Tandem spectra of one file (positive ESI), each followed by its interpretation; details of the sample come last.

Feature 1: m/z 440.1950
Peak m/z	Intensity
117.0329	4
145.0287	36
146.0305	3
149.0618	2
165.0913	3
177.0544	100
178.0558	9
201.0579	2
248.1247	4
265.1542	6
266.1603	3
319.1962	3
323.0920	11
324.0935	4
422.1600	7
Likely metal adduct ion. Eluted at 4.7 min.

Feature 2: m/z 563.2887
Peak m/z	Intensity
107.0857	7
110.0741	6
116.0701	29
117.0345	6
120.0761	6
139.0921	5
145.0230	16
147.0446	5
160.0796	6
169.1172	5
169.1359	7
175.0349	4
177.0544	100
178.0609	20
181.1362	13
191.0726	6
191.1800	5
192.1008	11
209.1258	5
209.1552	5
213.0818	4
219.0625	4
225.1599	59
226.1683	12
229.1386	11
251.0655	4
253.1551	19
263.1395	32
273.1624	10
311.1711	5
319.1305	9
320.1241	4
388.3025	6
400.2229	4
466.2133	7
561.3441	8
Small ions: 116.0701 C5H10NO2+, 107.0857 C8H11+. No formula scored well. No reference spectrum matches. Eluted at 4.7 min.

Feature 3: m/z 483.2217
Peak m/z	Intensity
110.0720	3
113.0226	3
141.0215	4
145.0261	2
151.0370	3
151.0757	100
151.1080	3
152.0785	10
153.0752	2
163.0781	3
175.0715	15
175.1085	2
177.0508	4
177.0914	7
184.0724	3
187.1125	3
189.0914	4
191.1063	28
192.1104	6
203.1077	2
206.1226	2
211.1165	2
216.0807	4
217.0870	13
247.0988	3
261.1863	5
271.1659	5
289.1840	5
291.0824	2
Ion C24H35O10+, likely [M+H]+ of C24H34O10; structure open. Eluted at 4.8 min.
Peaks:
- 261.1863 C17H25O2+
- 217.0870 C13H13O3+
- 191.1063 C12H15O2+
- 177.0914 C11H13O2+
- 151.0757 C9H11O2+

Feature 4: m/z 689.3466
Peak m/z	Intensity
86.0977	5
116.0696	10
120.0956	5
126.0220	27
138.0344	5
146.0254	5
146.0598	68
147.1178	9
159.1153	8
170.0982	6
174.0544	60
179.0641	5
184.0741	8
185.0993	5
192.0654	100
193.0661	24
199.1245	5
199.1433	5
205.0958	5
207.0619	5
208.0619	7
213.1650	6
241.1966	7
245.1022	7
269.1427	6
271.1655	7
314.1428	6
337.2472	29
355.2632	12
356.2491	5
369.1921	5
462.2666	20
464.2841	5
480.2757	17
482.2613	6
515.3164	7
Small ions: 147.1178 C11H15+, 116.0696 C5H10NO2+. No formula scored well. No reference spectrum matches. Eluted at 4.8 min.

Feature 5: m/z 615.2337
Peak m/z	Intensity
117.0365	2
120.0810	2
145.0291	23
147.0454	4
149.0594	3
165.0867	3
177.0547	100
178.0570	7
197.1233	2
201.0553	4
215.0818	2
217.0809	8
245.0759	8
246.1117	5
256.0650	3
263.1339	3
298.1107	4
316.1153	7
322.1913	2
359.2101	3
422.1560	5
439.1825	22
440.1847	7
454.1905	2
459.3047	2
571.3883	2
Ion formula probably C34H35N2O9+. Eluted at 4.9 min.
Peaks:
- 439.1825 C31H23N2O+ (loss of C3H12O8)
- 422.1560 C31H20NO+ (loss of C3H15NO8)
- 246.1117 C14H16NO3+
- 245.0759 C9H13N2O6+
- 217.0809 C8H13N2O5+
- 201.0553 C12H9O3+
- 177.0547 C10H9O3+
- 145.0291 C9H5O2+

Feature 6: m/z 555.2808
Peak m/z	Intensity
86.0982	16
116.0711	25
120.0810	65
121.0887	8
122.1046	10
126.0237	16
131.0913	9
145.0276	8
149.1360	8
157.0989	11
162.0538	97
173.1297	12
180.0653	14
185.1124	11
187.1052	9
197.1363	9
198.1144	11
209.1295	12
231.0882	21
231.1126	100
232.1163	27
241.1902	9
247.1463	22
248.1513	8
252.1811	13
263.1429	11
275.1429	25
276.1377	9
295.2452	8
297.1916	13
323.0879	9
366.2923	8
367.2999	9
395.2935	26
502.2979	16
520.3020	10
Ion C29H39N4O7+, likely [M+H]+ of C29H38N4O7; structure open. This scan alone may not settle the call. Eluted at 4.9 min.
Possible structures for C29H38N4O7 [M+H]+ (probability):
- CC(C)CC(N)C(=O)NC(C(=O)NC(Cc1ccccc1)C(=O)N1CCCC1C(=O)O)C(O)c1ccc(O)cc1 (in silico), p=0.10
- something else, p=0.90
Peaks:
- 395.2935 C27H39O2+ (loss of C2N4O5)
- 367.2999 C26H39O+ (loss of C3N4O6)
- 323.0879 C14H15N2O7+
- 276.1377 C19H18NO+
- 275.1429 C20H19O+
- 263.1429 C19H19O+
- 252.1811 C11H26NO5+
- 241.1902 C13H25N2O2+
- 231.1126 C13H15N2O2+
- 231.0882 C11H11N4O2+
- 209.1295 C11H17N2O2+
- 198.1144 C13H14N2+•
- 180.0653 C9H10NO3+
- 162.0538 C7H6N4O+•
- 145.0276 C9H5O2+
- 120.0810 C8H10N+
- 116.0711 C5H10NO2+

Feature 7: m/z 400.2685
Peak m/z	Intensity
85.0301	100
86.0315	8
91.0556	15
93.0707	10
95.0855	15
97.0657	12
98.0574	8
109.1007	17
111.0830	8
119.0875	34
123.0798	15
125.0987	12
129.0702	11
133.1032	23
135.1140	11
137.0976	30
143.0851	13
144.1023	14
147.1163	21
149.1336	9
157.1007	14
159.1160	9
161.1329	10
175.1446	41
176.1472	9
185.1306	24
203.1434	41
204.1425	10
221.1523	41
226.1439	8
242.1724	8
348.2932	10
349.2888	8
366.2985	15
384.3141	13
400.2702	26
Ion formula probably C21H38NO6+. Some main peaks are unassigned, so the spectrum may be mixed. Eluted at 4.9 min.

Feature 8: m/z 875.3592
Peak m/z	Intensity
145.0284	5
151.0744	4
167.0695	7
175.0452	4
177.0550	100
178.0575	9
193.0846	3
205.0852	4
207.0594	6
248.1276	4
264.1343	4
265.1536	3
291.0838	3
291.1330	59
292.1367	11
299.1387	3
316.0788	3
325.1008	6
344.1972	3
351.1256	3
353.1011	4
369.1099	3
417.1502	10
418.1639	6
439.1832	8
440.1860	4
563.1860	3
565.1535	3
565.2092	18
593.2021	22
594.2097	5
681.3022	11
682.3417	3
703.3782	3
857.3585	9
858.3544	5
Ion formula probably C46H55N2O15+. Eluted at 4.9 min.
Peaks:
- 593.2021 C32H33O11+
- 418.1639 C25H24NO5+
- 353.1011 C20H17O6+
- 291.1330 C15H19N2O4+
- 177.0550 C10H9O3+
- 167.0695 C9H11O3+
- 145.0284 C9H5O2+

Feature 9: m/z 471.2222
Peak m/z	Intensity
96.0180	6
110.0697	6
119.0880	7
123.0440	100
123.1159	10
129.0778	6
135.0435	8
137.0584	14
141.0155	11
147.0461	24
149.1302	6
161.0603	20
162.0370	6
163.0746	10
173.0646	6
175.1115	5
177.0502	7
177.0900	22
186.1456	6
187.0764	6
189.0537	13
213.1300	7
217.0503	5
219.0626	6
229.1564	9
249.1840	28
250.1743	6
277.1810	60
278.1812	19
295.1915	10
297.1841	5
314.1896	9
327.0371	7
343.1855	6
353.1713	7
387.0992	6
Ion C23H35O10+, likely [M+H]+ of C23H34O10; structure open. Eluted at 4.9 min.
Possible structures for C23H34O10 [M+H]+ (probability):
- CCCCCC(O)CC(=O)CCc1ccc(OC2OC(C(=O)O)C(O)C(O)C2O)c(OC)c1, p=0.23
- CCCCCC(O)CC(=O)CCc1ccc(OC)c(OC2OC(C(=O)O)C(O)C(O)C2O)c1 (in silico), p=0.03
- something else, p=0.74
Peaks:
- 297.1841 C20H25O2+ (loss of C3H10O8)
- 295.1915 C17H27O4+ (loss of C6H8O6)
- 277.1810 C17H25O3+ (loss of C6H10O7)
- 249.1840 C16H25O2+
- 217.0503 C12H9O4+
- 189.0537 C11H9O3+
- 187.0764 C12H11O2+
- 177.0900 C11H13O2+
- 175.1115 C12H15O+
- 163.0746 C10H11O2+
- 161.0603 C10H9O2+
- 135.0435 C8H7O2+
- 123.1159 C9H15+
- 123.0440 C7H7O2+

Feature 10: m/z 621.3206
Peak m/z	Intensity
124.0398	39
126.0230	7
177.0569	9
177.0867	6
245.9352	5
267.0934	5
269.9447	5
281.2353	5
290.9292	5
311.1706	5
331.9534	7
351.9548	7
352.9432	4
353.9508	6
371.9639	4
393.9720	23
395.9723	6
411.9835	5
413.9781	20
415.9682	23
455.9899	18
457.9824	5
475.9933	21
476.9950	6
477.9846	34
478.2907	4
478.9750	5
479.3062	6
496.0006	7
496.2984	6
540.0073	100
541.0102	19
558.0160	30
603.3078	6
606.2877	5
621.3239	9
Ion formula probably C29H45N6O9+. This scan alone may not settle the call. Some main peaks are unassigned, so the spectrum may be mixed. Eluted at 4.9 min.

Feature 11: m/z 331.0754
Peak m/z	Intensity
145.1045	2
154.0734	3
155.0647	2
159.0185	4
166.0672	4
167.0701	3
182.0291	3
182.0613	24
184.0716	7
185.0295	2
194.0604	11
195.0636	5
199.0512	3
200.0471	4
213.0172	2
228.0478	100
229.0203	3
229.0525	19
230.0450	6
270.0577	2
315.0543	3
Ion formula probably C16H15N2O4S+. Eluted at 4.9 min.
Peaks:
- 230.0450 C12H8NO4+ (loss of C4H7NS)
- 228.0478 C13H10NOS+ (loss of C3H5NO3)
- 194.0604 C13H8NO+ (loss of C3H7NO3S)

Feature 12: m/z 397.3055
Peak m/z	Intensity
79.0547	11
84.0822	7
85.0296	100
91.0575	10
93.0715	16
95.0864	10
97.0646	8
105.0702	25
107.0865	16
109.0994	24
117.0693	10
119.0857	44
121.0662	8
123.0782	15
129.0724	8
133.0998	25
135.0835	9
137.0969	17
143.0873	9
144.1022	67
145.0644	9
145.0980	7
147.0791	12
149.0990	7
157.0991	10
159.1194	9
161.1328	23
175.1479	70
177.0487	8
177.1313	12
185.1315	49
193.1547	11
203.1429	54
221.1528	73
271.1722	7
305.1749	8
Small ions: 161.1328 C12H17+, 144.1022 C7H14NO2+, 137.0969 C9H13O+, 119.0857 C9H11+, 117.0693 C9H9+, 107.0865 C8H11+, 105.0702 C8H9+, 95.0864 C7H11+, 79.0547 C6H7+. No formula scored well. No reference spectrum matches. Eluted at 4.9 min.

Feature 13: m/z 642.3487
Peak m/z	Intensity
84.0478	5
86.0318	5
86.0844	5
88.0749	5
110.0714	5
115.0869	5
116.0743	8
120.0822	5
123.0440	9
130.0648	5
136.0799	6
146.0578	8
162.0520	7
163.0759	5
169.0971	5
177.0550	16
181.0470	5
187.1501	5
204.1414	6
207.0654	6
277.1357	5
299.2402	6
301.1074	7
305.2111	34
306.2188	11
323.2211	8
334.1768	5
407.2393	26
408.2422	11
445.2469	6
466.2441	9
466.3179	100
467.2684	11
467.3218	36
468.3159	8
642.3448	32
Ion C32H52NO12+, likely [M+H]+ of C32H51NO12; structure open. Eluted at 5.0 min.
Possible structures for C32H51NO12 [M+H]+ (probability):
- C[N+](C)(C)CC(CC(=O)[O-])OC(=O)CCCCCCCCCCCCc1cc(O)cc(OC2OC(C(=O)O)C(O)C(O)C2O)c1 (in silico), p=0.16
- something else, p=0.84
Peaks:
- 642.3448 precursor
- 468.3159 C22H46NO9+ (loss of C10H6O3)
- 466.3179 C26H44NO6+ (loss of C6H8O6)
- 466.2441 C24H36NO8+ (loss of C8H16O4)
- 323.2211 C19H31O4+
- 306.2188 C19H30O3+•
- 305.2111 C19H29O3+
- 301.1074 C17H17O5+
- 207.0654 C11H11O4+
- 177.0550 C10H9O3+
- 163.0759 C10H11O2+
- 130.0648 C9H8N+
- 123.0440 C7H7O2+
- 88.0749 C4H10NO+

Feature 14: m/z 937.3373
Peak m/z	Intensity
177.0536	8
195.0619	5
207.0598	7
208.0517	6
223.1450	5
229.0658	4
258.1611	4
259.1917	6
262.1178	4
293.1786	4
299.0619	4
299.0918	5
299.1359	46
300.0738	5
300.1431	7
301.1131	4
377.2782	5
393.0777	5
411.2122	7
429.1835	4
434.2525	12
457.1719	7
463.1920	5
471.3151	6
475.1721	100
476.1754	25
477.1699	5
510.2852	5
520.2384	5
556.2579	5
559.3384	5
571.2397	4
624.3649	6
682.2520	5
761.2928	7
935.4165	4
Tentatively Bilirubin diglucuronide, C=CC1=C(C)C(=Cc2[nH]c(Cc3[nH]c(C=C4NC(=O)C(C)=C4C=C)c(C)c3CCC(=O)OC3OC(C(=O)O)C(O)C(O)C3O)c(CCC(=O)OC3OC(C(=O)O)C(O)C(O)C3O)c2C)NC1=O or a related isomer (C45H52N4O18, [M+H]+). Eluted at 5.0 min.
Possible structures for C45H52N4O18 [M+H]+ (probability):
- Bilirubin diglucuronide, C=CC1=C(C)C(=Cc2[nH]c(Cc3[nH]c(C=C4NC(=O)C(C)=C4C=C)c(C)c3CCC(=O)OC3OC(C(=O)O)C(O)C(O)C3O)c(CCC(=O)OC3OC(C(=O)O)C(O)C(O)C3O)c2C)NC1=O, p=0.40
- something else, p=0.60
Peaks:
- 520.2384 C23H38NO12+
- 510.2852 C30H40NO6+
- 434.2525 C24H36NO6+
- 300.1431 C14H22NO6+
- 299.1359 C12H19N4O5+
- 262.1178 C13H16N3O3+
- 258.1611 C15H20N3O+
- 223.1450 C12H19N2O2+
- 195.0619 C5H11N2O6+
- 177.0536 C10H9O3+

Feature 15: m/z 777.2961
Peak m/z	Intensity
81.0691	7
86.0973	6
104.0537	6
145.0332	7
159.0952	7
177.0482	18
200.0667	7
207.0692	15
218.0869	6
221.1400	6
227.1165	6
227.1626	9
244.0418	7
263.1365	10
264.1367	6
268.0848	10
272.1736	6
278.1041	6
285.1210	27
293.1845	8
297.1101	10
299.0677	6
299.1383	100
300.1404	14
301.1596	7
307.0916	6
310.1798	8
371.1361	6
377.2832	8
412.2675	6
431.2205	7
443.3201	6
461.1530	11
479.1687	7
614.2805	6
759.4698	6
Ion C39H45N4O13+, likely [M+H]+ of C39H44N4O13; structure open. This scan alone may not settle the call. Eluted at 5.0 min.
Peaks:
- 377.2832 C27H37O+
- 371.1361 C18H19N4O5+
- 310.1798 C20H24NO2+
- 307.0916 C14H15N2O6+
- 299.1383 C17H19N2O3+
- 299.0677 C15H11N2O5+
- 297.1101 C16H15N3O3+•
- 293.1845 C16H25N2O3+
- 244.0418 C4H10N3O9+
- 227.1165 C14H15N2O+
- 221.1400 C11H17N4O+
- 207.0692 C14H9NO+•
- 200.0667 C7H10N3O4+
- 86.0973 C5H12N+
- 81.0691 C6H9+

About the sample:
Organism: Mus musculus
Mass spectrometer: maXis
Preparation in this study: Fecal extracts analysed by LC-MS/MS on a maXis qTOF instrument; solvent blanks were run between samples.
Time: 24 hours
Material: feces
Method: maXis qTOF, LC-MS/MS
Treatment: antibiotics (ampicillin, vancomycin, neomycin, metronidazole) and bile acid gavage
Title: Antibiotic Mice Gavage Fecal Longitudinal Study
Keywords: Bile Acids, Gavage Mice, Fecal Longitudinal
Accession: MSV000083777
